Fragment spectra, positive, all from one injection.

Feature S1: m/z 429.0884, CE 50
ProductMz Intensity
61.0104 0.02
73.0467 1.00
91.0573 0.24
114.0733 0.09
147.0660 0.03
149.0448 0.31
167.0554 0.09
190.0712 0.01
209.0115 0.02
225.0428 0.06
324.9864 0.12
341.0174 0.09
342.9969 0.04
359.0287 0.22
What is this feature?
Reads as siloxane background ion. (p = 0.95). Retention time: 46 s.

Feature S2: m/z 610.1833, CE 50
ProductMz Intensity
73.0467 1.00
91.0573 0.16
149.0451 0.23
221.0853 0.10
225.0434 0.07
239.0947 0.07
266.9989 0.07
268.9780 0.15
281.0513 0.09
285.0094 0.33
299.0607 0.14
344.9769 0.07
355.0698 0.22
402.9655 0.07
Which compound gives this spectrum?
Reads as siloxane background ion. (p = 0.95). Retention time: 46 s.

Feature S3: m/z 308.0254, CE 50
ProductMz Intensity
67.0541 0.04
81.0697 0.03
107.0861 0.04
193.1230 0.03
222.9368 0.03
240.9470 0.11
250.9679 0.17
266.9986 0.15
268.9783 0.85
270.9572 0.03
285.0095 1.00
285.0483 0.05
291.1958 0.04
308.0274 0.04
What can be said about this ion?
Reads as siloxane background ion. (p = 0.95). Retention time: 48 s.

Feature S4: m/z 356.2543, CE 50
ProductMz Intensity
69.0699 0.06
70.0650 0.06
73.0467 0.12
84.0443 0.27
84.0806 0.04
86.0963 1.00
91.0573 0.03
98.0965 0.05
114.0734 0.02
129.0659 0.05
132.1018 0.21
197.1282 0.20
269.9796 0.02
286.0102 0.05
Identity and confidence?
Best ion formula, uncertain: C18H34N3O4+. (p = 0.53) The spectrum may be mixed. Retention time: 51 s.
Annotated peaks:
- 197.1282 = C10H17N2O2+ loss of C8H17NO2
- 132.1018 = C6H14NO2+
- 129.0659 = C5H9N2O2+
- 98.0965 = C6H12N+
- 86.0963 = C5H12N+
- 84.0443 = C4H6NO+
- 70.0650 = C4H8N+
- 69.0699 = C5H9+

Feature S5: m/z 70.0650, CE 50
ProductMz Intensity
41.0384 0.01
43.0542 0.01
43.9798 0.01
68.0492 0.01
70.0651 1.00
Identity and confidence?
Ion formula C4H8N+; adduct and structure open. May be an in-source fragment. (p = 0.99) The spectrum may be mixed. Retention time: 46 s.
Annotated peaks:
- 70.0651 = C4H8N+ precursor
- 43.0542 = C3H7+ loss of HCN
- 41.0384 = C3H5+ loss of CH3N

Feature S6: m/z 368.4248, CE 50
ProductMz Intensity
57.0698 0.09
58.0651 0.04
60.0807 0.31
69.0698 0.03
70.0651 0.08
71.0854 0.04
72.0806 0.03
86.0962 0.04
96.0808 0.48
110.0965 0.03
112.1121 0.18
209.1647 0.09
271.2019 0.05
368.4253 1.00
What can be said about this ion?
Best ion formula, uncertain: C25H54N+. Retention time: 49 s.

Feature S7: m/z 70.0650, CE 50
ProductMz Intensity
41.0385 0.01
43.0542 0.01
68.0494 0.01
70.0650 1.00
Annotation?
Ion formula C4H8N+; adduct and structure open. May be an in-source fragment. (p = 0.99). Retention time: 50 s.
Annotated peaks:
- 70.0650 = C4H8N+ precursor
- 43.0542 = C3H7+ loss of HCN
- 41.0385 = C3H5+ loss of CH3N

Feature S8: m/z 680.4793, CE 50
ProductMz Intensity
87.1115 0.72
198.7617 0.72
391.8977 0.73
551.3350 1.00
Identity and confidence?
Best ion formula, uncertain: C42H67NO4P+. This scan alone may not settle the call. Some main peaks are unassigned, so the spectrum may be mixed. Retention time: 47 s.

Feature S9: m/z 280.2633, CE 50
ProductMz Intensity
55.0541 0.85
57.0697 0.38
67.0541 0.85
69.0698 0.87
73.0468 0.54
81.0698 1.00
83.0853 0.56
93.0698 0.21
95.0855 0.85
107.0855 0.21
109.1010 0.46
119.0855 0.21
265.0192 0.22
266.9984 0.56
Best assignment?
A weak lead: FA 18:2 amide, C18H33NO, [M+H]+. (p = 0.64). Retention time: 47 s.
Annotated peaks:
- 119.0855 = C9H11+ loss of C9H23NO
- 109.1010 = C8H13+ loss of C10H21NO
- 107.0855 = C8H11+ loss of C10H23NO
- 95.0855 = C7H11+ loss of C11H23NO
- 93.0698 = C7H9+ loss of C11H25NO
- 83.0853 = C6H11+ loss of C12H23NO
- 81.0698 = C6H9+ loss of C12H25NO
- 69.0698 = C5H9+
- 67.0541 = C5H7+
- 57.0697 = C4H9+
- 55.0541 = C4H7+

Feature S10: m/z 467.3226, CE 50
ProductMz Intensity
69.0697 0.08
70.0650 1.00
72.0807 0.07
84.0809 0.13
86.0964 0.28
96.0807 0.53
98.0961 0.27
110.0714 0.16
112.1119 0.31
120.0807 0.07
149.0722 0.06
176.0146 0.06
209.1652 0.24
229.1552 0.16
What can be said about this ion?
Ranked ion formulas (unconfirmed): C24H43N4O5+ (score 0.87, explains 89%). Top candidate: [M+H]+ of C24H42N4O5. If C24H43N4O5+: main product ions: 229.1552 C11H21N2O3+, 209.1652 C12H21N2O+, 120.0807 C8H10N+, 112.1119 C7H14N+, 110.0714 C5H8N3+, 98.0961 C6H12N+, 96.0807 C6H10N+, 86.0964 C5H12N+, 84.0809 C5H10N+, 72.0807 C4H10N+, 70.0650 C4H8N+, 69.0697 C5H9+. Retention time: 50 s.

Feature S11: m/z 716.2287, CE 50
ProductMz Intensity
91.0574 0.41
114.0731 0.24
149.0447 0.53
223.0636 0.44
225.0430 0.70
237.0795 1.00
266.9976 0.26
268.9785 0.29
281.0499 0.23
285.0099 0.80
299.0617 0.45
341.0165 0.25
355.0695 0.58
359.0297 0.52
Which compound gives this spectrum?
By mass alone: 149.0447 C5H9O5+. Retention time: 47 s.

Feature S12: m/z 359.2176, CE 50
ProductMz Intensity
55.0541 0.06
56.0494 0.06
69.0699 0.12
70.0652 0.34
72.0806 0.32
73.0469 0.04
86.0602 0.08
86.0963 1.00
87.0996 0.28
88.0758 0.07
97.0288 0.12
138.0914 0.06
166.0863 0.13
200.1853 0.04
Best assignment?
Ion C17H31N2O6+, likely [M+H]+ of C17H30N2O6; structure open. This scan alone may not settle the call. (p = 0.78) The spectrum may be mixed. Retention time: 50 s.
Annotated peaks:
- 166.0863 = C9H12NO2+ loss of C8H19NO4
- 138.0914 = C8H12NO+
- 97.0288 = C5H5O2+
- 88.0758 = C4H10NO+
- 86.0963 = C5H12N+
- 86.0602 = C4H8NO+
- 72.0806 = C4H10N+
- 70.0652 = C4H8N+
- 69.0699 = C5H9+
- 56.0494 = C3H6N+
- 55.0541 = C4H7+

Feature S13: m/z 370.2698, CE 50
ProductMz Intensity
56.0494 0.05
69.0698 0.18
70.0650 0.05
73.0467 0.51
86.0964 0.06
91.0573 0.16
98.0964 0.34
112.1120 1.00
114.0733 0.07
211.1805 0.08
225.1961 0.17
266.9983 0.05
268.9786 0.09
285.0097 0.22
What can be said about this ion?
Ion C19H36N3O4+, likely [M+H]+ of C19H35N3O4; structure open. This scan alone may not settle the call. (p = 0.83). Retention time: 48 s.
Annotated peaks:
- 225.1961 = C13H25N2O+ loss of C6H11NO3
- 211.1805 = C12H23N2O+ loss of C7H13NO3
- 112.1120 = C7H14N+
- 98.0964 = C6H12N+
- 86.0964 = C5H12N+
- 70.0650 = C4H8N+
- 69.0698 = C5H9+
- 56.0494 = C3H6N+

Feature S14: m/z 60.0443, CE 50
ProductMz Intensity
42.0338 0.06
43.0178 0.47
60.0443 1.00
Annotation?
Likely Acetamide, CC(N)=O (C2H5NO, [M+H]+). Likely class: Carboximidic acids and derivatives. (p = 0.81). Retention time: 50 s.
Candidates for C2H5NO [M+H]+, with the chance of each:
- Acetamide, CC(N)=O 0.81
- something else 0.19
Annotated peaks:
- 60.0443 = C2H6NO+ precursor
- 43.0178 = C2H3O+ loss of NH3
- 42.0338 = C2H4N+ loss of H2O

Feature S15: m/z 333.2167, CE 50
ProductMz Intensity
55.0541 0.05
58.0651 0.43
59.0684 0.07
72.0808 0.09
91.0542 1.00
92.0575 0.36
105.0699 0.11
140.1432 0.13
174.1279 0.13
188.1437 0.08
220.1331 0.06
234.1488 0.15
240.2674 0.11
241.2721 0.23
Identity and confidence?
Best ion formula, uncertain: C19H29N2O3+. (p = 0.76) The spectrum may be mixed. Retention time: 49 s.
Annotated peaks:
- 234.1488 = C14H20NO2+ loss of C5H9NO
- 220.1331 = C13H18NO2+ loss of C6H11NO
- 188.1437 = C13H18N+ loss of C6H11NO3
- 174.1279 = C12H16N+ loss of C7H13NO3
- 140.1432 = C9H18N+ loss of C10H11NO3
- 105.0699 = C8H9+
- 91.0542 = C7H7+
- 72.0808 = C4H10N+
- 58.0651 = C3H8N+
- 55.0541 = C4H7+

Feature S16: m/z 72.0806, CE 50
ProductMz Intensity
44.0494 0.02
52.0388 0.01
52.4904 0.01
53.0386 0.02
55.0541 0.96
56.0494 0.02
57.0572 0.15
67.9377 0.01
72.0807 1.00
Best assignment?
Ion formula C4H10N+; adduct and structure open. May be an in-source fragment. (p = 1.00). Retention time: 46 s.
Annotated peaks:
- 72.0807 = C4H10N+ precursor
- 55.0541 = C4H7+ loss of NH3

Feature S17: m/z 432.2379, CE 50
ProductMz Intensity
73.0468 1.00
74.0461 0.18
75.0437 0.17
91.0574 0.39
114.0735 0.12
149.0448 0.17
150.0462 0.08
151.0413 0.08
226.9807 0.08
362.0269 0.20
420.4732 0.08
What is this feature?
Reads as siloxane background ion. (p = 0.95). Retention time: 49 s.

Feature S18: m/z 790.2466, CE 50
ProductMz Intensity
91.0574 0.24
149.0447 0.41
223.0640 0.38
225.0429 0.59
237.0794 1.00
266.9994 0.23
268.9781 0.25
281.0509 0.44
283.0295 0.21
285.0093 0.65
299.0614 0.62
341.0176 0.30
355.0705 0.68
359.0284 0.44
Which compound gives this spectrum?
By mass alone: 149.0447 C5H9O5+. Retention time: 47 s.

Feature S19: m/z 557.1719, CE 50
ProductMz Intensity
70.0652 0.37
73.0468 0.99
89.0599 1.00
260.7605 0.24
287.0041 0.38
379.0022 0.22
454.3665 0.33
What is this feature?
By mass alone: 89.0599 C4H9O2+, 70.0652 C4H8N+. Possible markers: 89.0599 (polyethylene glycol unit), 70.0652 (proline immonium). Retention time: 48 s.

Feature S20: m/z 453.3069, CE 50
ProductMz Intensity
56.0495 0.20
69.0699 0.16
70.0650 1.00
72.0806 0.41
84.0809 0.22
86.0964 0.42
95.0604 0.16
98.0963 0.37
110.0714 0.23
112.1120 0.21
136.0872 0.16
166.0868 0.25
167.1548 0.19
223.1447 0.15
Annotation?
By mass alone: 136.0872 C7H10N3+, 112.1120 C7H14N+, 110.0714 C5H8N3+, 98.0963 C6H12N+, 95.0604 C5H7N2+, 86.0964 C5H12N+, 84.0809 C5H10N+, 72.0806 C4H10N+, 70.0650 C4H8N+, 69.0699 C5H9+, 56.0495 C3H6N+. Possible markers: 110.0714 (histidine immonium), 86.0964 (leucine or isoleucine immonium), 84.0809 (lysine or pipecolate immonium). Ranked ion formulas (unconfirmed): C23H41N4O5+ (score 0.32, explains 78%). The spectrum may be mixed. Retention time: 51 s.

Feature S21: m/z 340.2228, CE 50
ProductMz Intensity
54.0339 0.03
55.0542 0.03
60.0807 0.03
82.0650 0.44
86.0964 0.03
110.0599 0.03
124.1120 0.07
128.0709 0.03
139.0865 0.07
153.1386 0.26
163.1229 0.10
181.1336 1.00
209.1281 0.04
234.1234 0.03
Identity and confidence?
Best ion formula, uncertain: C17H30N3O4+. Likely class: Carboxylic acids and derivatives. (p = 0.73). Retention time: 49 s.
Annotated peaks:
- 181.1336 = C10H17N2O+ loss of C7H13NO3
- 163.1229 = C10H15N2+ loss of C7H15NO4
- 153.1386 = C9H17N2+ loss of C8H13NO4
- 139.0865 = C7H11N2O+
- 124.1120 = C8H14N+
- 82.0650 = C5H8N+

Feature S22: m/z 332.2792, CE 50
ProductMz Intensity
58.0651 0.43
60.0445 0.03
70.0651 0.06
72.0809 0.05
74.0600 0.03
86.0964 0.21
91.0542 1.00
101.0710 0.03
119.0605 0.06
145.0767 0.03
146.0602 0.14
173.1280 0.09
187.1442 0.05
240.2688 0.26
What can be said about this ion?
Ion formula C18H38NO4+; adduct and structure open. Likely class: Fatty Acyls. This scan alone may not settle the call. (p = 0.97) The spectrum may be mixed. Retention time: 50 s.
Annotated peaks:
- 240.2688 = C16H34N+ loss of C2H4O4
- 91.0542 = C7H7+

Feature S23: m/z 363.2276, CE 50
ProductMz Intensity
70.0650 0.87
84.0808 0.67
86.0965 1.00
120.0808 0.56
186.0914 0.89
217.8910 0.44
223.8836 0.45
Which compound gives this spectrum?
Best ion formula, uncertain: C20H31N2O4+. (p = 0.76). Retention time: 51 s.
Annotated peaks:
- 186.0914 = C12H12NO+ loss of C8H19NO3
- 120.0808 = C8H10N+
- 86.0965 = C5H12N+
- 84.0808 = C5H10N+
- 70.0650 = C4H8N+

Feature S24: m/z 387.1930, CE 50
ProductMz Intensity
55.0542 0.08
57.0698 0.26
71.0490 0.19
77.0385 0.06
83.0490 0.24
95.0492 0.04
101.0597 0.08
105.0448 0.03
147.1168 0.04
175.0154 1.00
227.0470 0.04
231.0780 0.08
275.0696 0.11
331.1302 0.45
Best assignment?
Best ion formula, uncertain: C21H27N2O5+. Retention time: 47 s.

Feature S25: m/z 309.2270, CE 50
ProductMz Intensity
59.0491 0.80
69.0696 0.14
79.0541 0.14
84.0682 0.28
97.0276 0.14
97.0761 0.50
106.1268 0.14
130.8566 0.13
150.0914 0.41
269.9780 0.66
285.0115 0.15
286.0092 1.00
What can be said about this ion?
Best ion formula, uncertain: C15H33O6+. This scan alone may not settle the call. Retention time: 50 s.

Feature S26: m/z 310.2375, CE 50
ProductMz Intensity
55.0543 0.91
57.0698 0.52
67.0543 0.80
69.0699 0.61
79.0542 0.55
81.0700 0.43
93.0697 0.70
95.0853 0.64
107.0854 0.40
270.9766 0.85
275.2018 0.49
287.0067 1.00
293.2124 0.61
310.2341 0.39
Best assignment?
Ion C18H32NO3+, likely [M+NH4]+ of C18H28O3; structure open. (p = 0.85). Retention time: 49 s.
Annotated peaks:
- 310.2341 = C18H32NO3+ precursor
- 107.0854 = C8H11+
- 95.0853 = C7H11+
- 93.0697 = C7H9+
- 81.0700 = C6H9+
- 79.0542 = C6H7+
- 69.0699 = C5H9+
- 67.0543 = C5H7+
- 57.0698 = C4H9+
- 55.0543 = C4H7+

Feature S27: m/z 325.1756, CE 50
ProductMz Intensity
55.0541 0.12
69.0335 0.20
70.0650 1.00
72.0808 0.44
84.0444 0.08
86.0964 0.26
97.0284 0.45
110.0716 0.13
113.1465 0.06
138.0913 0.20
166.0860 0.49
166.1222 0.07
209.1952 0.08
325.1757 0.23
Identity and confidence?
Ion C16H25N2O5+, likely [M+H]+ of C16H24N2O5; structure open. Likely class: Carboxylic acids and derivatives. (p = 0.74) The spectrum may be mixed. Retention time: 51 s.
Annotated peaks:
- 325.1757 = C16H25N2O5+ precursor
- 166.1222 = C10H16NO+ loss of C6H9NO4
- 166.0860 = C9H12NO2+ loss of C7H13NO3
- 138.0913 = C8H12NO+ loss of C8H13NO4
- 97.0284 = C5H5O2+
- 86.0964 = C5H12N+
- 84.0444 = C4H6NO+
- 72.0808 = C4H10N+
- 70.0650 = C4H8N+
- 69.0335 = C4H5O+
- 55.0541 = C4H7+

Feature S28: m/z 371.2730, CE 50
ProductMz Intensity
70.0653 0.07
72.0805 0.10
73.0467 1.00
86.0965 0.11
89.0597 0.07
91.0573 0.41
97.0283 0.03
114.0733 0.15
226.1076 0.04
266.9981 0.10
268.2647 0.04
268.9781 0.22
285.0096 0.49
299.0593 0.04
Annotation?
Reads as siloxane background ion. (p = 0.95) The spectrum may be mixed. Retention time: 50 s.

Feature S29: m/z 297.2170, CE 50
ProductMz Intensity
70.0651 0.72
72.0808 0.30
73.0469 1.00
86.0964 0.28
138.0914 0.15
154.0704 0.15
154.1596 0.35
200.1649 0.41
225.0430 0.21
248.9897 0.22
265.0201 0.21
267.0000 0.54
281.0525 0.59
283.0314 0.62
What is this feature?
Best ion formula, uncertain: C16H29N2O3+. Some main peaks are unassigned, so the spectrum may be mixed. The spectrum may be mixed. Retention time: 51 s.

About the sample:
Instrument: Thermo Orbitrap Exploris 240
Run type: pooled QC
This injection: material: Bacterial cells
Project: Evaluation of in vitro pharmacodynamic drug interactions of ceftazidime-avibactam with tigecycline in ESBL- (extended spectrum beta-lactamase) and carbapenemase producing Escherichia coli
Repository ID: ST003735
